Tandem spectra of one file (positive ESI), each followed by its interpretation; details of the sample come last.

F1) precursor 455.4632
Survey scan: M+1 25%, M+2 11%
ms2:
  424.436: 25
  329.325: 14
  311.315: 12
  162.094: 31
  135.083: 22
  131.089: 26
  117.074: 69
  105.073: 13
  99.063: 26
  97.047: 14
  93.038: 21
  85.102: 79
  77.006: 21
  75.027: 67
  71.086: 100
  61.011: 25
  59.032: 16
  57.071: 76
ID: Low-mass fragments fit 85.102 C6H13+, 71.086 C5H11+. RT 18.0 min. Energy setting: 30.

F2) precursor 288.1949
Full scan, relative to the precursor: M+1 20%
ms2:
  285.213: 5
  285.040: 5
  177.055: 5
  135.080: 39  # C9H11O+
  120.089: 5
  119.086: 100  # C9H11+
  111.070: 5
  107.050: 23  # C7H7O+
  95.049: 5  # C6H7O+
  91.055: 6  # C7H7+
  63.968: 5
  57.071: 5  # C4H9+
ID: Ion formula probably C18H26NO2+. The call may need more than this one scan. Confidence 0.84. RT 23.5 min. Energy setting: 30.

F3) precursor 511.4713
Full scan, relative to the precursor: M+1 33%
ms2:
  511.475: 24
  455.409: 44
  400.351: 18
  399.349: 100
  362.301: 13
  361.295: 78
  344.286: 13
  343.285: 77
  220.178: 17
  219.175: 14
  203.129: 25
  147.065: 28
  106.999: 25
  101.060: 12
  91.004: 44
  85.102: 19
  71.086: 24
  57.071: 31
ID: Low-mass fragments fit 101.060 C5H9O2+, 85.102 C6H13+, 71.086 C5H11+. RT 18.1 min. Energy setting: 30.

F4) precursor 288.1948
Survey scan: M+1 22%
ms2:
  273.842: 5
  255.255: 5
  226.264: 4
  203.019: 5
  135.080: 26  # C9H11O+
  134.826: 5
  119.085: 100  # C9H11+
  107.049: 19  # C7H7O+
  95.049: 5  # C6H7O+
  82.059: 4
  52.006: 5
ID: Ion formula probably C18H26NO2+. The call may need more than this one scan. Confidence 0.84. RT 21.4 min. Energy setting: 30.

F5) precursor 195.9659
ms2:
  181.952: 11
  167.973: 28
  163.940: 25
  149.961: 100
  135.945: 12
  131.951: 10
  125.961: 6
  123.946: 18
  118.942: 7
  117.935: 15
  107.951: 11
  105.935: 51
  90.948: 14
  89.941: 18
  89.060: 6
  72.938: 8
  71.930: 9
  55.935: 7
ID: Reads as inorganic or metal-containing ion. Confidence 0.80. RT 30.0 min. Energy setting: 30.

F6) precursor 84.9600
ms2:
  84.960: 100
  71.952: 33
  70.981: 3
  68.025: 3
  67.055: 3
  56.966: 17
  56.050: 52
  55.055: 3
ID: Mass differences fit CO to 56.966. RT 18.7 min. Energy setting: 30.

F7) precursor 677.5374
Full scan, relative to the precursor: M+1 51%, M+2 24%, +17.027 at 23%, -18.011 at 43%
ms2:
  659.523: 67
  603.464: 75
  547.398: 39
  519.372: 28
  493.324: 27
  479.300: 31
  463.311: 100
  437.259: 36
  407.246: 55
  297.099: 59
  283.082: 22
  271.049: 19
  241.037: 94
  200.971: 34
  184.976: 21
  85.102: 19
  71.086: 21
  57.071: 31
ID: Low-mass fragments fit 85.102 C6H13+, 57.071 C4H9+. RT 18.3 min. Energy setting: 30.

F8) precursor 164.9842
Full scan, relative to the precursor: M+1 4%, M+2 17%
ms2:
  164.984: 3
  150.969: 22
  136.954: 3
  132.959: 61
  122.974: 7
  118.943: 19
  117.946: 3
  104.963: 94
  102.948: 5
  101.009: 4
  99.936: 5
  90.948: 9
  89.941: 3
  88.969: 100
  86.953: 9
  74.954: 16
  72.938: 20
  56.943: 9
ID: Reads as inorganic or metal-containing ion. Confidence 0.80. RT 18.0 min. Energy setting: 30.

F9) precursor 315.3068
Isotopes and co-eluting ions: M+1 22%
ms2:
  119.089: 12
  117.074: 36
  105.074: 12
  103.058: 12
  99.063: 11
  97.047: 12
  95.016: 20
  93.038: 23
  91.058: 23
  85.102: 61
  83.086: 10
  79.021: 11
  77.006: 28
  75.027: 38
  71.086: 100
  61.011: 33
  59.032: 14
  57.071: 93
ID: Low-mass fragments fit 85.102 C6H13+, 83.086 C6H11+, 71.086 C5H11+. RT 18.8 min. Energy setting: 30.

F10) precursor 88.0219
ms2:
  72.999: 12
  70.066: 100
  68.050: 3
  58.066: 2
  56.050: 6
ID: Low-mass fragments fit 56.050 C3H6N+. RT 21.3 min. Energy setting: 30.

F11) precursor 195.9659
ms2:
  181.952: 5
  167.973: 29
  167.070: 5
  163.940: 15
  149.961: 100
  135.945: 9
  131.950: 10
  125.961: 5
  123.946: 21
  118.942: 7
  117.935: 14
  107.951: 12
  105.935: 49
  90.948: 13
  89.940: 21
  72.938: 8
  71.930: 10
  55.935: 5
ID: Reads as inorganic or metal-containing ion. Confidence 0.80. RT 22.4 min. Energy setting: 30.

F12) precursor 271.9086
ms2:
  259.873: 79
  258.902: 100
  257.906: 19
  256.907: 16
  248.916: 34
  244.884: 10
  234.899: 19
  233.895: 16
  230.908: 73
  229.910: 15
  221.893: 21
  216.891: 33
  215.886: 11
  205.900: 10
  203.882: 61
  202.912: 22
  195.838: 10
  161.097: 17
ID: Reads as inorganic or metal-containing ion. Confidence 0.80. RT 20.1 min. Energy setting: 30.

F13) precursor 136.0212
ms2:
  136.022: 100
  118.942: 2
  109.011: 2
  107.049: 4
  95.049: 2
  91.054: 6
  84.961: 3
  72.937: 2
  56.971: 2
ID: Ion formula probably C7H6NS+. RT 20.4 min. Energy setting: 30.

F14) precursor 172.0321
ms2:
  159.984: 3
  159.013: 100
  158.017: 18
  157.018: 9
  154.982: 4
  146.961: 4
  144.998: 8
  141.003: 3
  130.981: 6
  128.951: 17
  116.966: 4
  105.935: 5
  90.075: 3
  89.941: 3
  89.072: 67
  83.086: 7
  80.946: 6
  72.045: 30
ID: Unassigned. The spectrum may be mixed. RT 20.4 min. Energy setting: 30.

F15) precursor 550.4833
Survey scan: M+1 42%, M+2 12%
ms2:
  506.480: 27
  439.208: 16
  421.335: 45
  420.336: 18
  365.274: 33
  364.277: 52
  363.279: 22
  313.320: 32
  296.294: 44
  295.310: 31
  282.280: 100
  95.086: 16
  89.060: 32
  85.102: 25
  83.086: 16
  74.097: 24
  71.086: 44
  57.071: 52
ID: Low-mass fragments fit 95.086 C7H11+, 89.060 C4H9O2+, 85.102 C6H13+, 83.086 C6H11+, 74.097 C4H12N+, 71.086 C5H11+. Often a marker: 89.060 (polyethylene glycol unit); isomers are possible. RT 18.2 min. Energy setting: 30.

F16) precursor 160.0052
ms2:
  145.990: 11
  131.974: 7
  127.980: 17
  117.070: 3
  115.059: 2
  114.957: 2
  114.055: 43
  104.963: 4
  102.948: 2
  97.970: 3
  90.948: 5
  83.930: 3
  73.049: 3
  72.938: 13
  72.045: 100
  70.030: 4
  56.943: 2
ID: Reads as inorganic or metal-containing ion. Confidence 0.80. RT 18.0 min. Energy setting: 30.

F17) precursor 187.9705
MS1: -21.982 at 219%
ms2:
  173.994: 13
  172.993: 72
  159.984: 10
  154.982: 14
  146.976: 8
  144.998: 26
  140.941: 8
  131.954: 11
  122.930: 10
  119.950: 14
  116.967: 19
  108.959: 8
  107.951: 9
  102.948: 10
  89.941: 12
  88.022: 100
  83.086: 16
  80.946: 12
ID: No annotation. RT 19.5 min. Energy setting: 30.

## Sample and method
Species: Homo sapiens
MS platform: Agilent 6545 QTOF
This injection: genotype: KDM2B knockdown (shKDM2B); material: breast cancer cells; strain: MDA-MB-231; extract: 80% methanol; chromatography: Reversed phase; Agilent InfityLab Poroshell 120 SB-C18 (100 x 2.1mm, 2.7um)
Project: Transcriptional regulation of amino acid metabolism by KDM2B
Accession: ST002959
